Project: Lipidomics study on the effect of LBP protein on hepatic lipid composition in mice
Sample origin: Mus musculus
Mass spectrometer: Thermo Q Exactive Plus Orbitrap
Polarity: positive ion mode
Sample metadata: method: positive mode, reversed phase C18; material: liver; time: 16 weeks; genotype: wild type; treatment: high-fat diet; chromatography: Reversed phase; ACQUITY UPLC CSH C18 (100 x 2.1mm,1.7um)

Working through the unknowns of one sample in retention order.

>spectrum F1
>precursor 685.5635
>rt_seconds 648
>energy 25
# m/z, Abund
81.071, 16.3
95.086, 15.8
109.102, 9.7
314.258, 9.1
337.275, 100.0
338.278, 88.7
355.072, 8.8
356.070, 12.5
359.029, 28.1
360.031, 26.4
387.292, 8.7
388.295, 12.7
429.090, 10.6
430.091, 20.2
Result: Tentative composition C43H74NO5+. What was isolated is the M+1 isotope of that ion.

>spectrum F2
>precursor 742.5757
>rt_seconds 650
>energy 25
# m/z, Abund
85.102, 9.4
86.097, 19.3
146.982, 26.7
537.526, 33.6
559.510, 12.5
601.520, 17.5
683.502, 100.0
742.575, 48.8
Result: By mass alone: 86.097 C5H12N+, 85.102 C6H13+.

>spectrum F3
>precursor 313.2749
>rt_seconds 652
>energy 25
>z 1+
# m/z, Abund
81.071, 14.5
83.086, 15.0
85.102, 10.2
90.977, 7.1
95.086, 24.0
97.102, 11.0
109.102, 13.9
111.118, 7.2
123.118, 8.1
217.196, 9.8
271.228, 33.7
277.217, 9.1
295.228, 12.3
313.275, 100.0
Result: The ion is C19H37O3+. (p = 0.99).
Assigned peaks: 81.071 = C6H9+ | 83.086 = C6H11+ | 85.102 = C6H13+ | 95.086 = C7H11+ | 97.102 = C7H13+ | 109.102 = C8H13+ | 111.118 = C8H15+ | 123.118 = C9H15+ | 313.275 = C19H37O3+ (precursor)

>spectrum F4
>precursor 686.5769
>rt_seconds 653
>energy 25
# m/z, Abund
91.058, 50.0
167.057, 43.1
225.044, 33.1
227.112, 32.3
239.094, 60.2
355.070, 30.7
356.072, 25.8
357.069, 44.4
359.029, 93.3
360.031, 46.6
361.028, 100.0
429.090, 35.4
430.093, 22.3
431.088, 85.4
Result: The ion is C43H76NO5+. This scan alone may not settle the call.

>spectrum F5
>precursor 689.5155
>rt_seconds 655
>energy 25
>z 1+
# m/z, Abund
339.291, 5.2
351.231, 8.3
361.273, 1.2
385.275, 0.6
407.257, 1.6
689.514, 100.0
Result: Tentative composition C43H70NaO5+. This ion alone may not settle the call.

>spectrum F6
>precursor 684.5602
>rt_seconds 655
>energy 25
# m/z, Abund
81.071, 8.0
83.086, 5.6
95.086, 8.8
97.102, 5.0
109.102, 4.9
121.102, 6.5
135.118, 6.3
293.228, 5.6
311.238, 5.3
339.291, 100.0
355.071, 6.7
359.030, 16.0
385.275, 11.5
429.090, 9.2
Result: The ion is C43H74NO5+.

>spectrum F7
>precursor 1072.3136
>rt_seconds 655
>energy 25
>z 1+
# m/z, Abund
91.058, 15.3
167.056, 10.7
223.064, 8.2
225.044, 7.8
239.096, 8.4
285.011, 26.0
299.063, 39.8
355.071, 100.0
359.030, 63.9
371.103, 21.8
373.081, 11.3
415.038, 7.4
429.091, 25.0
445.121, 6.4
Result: Likely siloxane background ion. (p = 0.95)

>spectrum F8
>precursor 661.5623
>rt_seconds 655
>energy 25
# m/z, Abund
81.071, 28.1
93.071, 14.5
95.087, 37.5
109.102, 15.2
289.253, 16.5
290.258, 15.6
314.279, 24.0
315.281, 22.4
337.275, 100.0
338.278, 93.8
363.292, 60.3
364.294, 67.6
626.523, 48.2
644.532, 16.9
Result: The ion is C41H74NO5+. What was isolated is the M+1 isotope of that ion.

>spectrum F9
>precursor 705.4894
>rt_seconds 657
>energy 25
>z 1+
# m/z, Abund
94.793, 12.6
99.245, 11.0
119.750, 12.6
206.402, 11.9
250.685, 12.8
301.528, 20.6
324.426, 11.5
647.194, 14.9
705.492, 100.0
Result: Tentative composition C43H70KO5+. This ion alone may not settle the call. Some main peaks are unassigned, so the spectrum may be mixed.

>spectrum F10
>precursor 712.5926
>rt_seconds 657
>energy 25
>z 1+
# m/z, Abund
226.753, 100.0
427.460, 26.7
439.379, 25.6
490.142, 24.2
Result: The ion is C45H78NO5+. This scan alone may not settle the call. Some main peaks are unassigned, so the spectrum may be mixed.

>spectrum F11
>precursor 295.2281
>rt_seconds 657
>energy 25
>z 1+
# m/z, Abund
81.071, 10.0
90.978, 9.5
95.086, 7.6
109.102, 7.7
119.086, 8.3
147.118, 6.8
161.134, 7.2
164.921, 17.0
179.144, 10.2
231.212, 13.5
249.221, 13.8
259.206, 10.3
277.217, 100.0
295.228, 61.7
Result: The ion is C18H31O3+.

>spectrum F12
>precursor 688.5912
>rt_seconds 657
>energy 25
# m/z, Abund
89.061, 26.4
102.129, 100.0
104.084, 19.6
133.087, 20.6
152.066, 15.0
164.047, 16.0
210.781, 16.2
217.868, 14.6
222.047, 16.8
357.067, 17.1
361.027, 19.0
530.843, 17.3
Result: Tentative composition C43H78NO5+. (p = 0.64).
Assigned peaks: 102.129 = C6H16N+

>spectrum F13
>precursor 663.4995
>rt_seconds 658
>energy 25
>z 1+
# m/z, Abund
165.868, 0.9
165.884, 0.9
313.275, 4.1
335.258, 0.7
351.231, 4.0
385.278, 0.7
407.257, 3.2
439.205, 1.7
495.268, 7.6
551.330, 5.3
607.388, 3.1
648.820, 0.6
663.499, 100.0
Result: The ion is C41H68NaO5+. This ion alone may not settle the call.

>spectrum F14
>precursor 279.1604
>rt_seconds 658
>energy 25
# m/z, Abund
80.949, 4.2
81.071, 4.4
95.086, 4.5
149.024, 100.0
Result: Likely formula C16H22O4 ([M+H]+, ion C16H23O4+). (p = 0.98).
Assigned peaks: 81.071 = C6H9+ | 95.086 = C7H11+ | 149.024 = C8H5O3+
Possible structures for C16H22O4 [M+H]+ (probability): 0.30 Dibutyl phthalate, CCCCOC(=O)c1ccccc1C(=O)OCCCC | 0.07 Diisobutyl phthalate, CC(C)COC(=O)c1ccccc1C(=O)OCC(C)C | 0.05 MEHP, CCCCC(CC)COC(=O)c1ccccc1C(=O)O | 0.58 other

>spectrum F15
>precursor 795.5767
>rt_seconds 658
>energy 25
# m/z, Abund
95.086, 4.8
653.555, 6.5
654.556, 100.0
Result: The ion is C45H81NO8P+. What was isolated is the M+1 isotope of that ion. (p = 0.96)

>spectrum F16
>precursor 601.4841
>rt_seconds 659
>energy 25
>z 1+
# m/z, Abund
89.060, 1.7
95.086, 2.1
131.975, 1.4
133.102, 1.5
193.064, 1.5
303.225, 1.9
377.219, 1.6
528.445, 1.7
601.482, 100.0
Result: Likely formula C36H66O5 ([M+Na]+, ion C36H66NaO5+). This scan alone may not settle the call. (p = 0.88).
Assigned peaks: 95.086 = C7H11+ | 133.102 = C10H13+ | 601.482 = C36H66NaO5+ (precursor)

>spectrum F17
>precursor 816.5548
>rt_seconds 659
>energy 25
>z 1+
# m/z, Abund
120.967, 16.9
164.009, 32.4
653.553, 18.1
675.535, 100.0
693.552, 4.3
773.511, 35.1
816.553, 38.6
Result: The ion is C45H80NNaO8P+.

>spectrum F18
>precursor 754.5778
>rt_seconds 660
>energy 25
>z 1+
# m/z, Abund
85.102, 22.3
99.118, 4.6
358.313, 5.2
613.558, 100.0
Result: The ion is C43H81NO7P+.

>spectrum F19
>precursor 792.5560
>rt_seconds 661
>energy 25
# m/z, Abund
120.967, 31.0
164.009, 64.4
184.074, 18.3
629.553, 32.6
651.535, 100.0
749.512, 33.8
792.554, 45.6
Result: Tentative composition C43H80NNaO8P+. Class: Glycerophospholipids. (p = 0.82).
Assigned peaks: 164.009 = C2H8NNaO4P+ | 651.535 = C41H72NaO4+ | 792.554 = C43H80NNaO8P+ (precursor)

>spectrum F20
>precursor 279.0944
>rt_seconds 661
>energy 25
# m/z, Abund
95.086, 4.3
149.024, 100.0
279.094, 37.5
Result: The ion is C18H16OP+. Some main peaks are unassigned, so the spectrum may be mixed. The spectrum may be mixed.

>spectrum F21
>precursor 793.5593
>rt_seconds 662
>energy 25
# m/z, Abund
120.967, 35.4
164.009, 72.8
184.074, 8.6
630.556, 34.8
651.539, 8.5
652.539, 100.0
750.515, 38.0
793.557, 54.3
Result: Tentative composition C45H79NO8P+. What was isolated is the M+1 isotope of that ion. (p = 0.81)

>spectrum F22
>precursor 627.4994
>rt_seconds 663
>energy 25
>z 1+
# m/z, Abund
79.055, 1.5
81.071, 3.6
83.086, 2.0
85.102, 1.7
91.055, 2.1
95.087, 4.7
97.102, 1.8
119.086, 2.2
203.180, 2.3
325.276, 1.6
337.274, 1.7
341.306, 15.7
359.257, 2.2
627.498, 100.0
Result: The ion is C38H68NaO5+. Class: Glycerolipids. This ion alone may not settle the call. (p = 0.92).
Assigned peaks: 79.055 = C6H7+ | 81.071 = C6H9+ | 83.086 = C6H11+ | 85.102 = C6H13+ | 91.055 = C7H7+ | 95.087 = C7H11+ | 97.102 = C7H13+ | 119.086 = C9H11+ | 325.276 = C20H37O3+ | 337.274 = C19H38NaO3+ | 627.498 = C38H68NaO5+ (precursor)

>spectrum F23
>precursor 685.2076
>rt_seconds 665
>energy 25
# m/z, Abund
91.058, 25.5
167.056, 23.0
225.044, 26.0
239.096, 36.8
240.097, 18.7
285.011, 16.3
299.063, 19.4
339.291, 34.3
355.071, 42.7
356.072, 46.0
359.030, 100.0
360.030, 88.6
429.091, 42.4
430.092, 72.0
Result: Likely siloxane background ion. (p = 0.95)

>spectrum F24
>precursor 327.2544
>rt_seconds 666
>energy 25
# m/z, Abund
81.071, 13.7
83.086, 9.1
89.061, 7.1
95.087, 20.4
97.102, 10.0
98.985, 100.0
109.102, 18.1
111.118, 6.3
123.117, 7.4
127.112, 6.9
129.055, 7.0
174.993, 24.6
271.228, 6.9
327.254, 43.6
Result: The ion is C19H35O4+. This scan alone may not settle the call.

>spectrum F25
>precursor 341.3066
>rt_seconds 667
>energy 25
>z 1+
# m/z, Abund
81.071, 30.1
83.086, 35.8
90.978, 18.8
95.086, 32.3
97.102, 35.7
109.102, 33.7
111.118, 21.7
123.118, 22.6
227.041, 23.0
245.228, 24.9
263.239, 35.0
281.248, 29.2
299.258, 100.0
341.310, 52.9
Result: By mass alone: 123.118 C9H15+, 111.118 C8H15+, 109.102 C8H13+, 97.102 C7H13+, 95.086 C7H11+, 83.086 C6H11+, 81.071 C6H9+.

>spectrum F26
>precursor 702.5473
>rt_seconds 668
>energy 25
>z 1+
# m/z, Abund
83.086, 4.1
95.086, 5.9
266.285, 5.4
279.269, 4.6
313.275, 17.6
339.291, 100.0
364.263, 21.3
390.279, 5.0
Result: The ion is C39H77NO7P+.

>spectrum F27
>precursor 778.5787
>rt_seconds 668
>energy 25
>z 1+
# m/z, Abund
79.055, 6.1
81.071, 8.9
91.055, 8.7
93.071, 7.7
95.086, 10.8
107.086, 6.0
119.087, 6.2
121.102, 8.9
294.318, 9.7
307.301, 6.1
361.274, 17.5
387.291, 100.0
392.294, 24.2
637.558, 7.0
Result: The ion is C45H81NO7P+.

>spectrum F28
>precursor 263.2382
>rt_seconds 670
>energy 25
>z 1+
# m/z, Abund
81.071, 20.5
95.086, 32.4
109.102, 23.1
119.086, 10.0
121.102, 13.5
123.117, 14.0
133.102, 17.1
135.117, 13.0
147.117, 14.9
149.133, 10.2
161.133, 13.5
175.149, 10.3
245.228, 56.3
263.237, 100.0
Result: Ranked ion formulas (unconfirmed): C18H31O+ 0.97. If C18H31O+: assigned ions: 245.228 C18H29+, 175.149 C13H19+, 161.133 C12H17+, 147.117 C11H15+, 135.117 C10H15+, 133.102 C10H13+, 123.117 C9H15+, 121.102 C9H13+, 119.086 C9H11+, 109.102 C8H13+, 95.086 C7H11+, 81.071 C6H9+. Mass differences fit H2O to 245.228.

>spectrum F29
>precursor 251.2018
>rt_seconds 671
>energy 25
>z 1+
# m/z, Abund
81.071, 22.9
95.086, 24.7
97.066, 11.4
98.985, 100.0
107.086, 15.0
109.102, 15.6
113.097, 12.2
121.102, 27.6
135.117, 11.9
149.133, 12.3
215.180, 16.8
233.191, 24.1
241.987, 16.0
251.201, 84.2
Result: The ion is C16H27O2+. (p = 1.00).
Assigned peaks: 81.071 = C6H9+ | 95.086 = C7H11+ | 97.066 = C6H9O+ | 107.086 = C8H11+ | 109.102 = C8H13+ | 113.097 = C7H13O+ | 121.102 = C9H13+ | 135.117 = C10H15+ | 149.133 = C11H17+ | 215.180 = C16H23+ loss of 2 H2O | 233.191 = C16H25O+ loss of H2O | 251.201 = C16H27O2+ (precursor)
